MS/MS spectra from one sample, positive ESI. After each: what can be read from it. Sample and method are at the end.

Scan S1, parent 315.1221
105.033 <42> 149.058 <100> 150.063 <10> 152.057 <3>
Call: Tentative composition C18H19O5+. A better scan would help confirm this. Some main peaks are unassigned, so the spectrum may be mixed. Observed at 82 s.

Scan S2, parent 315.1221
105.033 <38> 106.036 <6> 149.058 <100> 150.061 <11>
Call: Ion formula C18H19O5+; adduct and structure open. A better scan would help confirm this. Some main peaks are unassigned, so the spectrum may be mixed. Observed at 83 s.

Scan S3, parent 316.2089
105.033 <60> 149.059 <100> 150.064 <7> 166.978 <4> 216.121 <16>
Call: Ion C16H30NO5+, likely [M+H]+ of C16H29NO5; structure open. A better scan would help confirm this. (p = 0.76). Observed at 101 s.
Possible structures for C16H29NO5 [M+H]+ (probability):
0.29 COC(=O)CCC(=O)OCCN1C(C)(C)CC(O)CC1(C)C
0.05 C=C(CC(=O)OC)OOCCN1C(C)(C)CC(O)CC1(C)C
0.03 COC(=O)CCC(=O)OCCN1C(C)(C)CCC(O)C1(C)C
0.63 not listed
Peak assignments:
216.121 C10H18NO4+
149.059 C9H9O2+
105.033 C7H5O+

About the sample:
Organism: Homo sapiens
Acquired on: maXis
Preparation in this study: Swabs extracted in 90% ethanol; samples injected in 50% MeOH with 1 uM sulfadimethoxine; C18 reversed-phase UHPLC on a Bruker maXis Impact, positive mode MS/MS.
Material: vaginal swab
Method: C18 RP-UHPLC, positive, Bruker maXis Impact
Treatment: after probiotic supplement
Clinical group: pregnant
Dataset: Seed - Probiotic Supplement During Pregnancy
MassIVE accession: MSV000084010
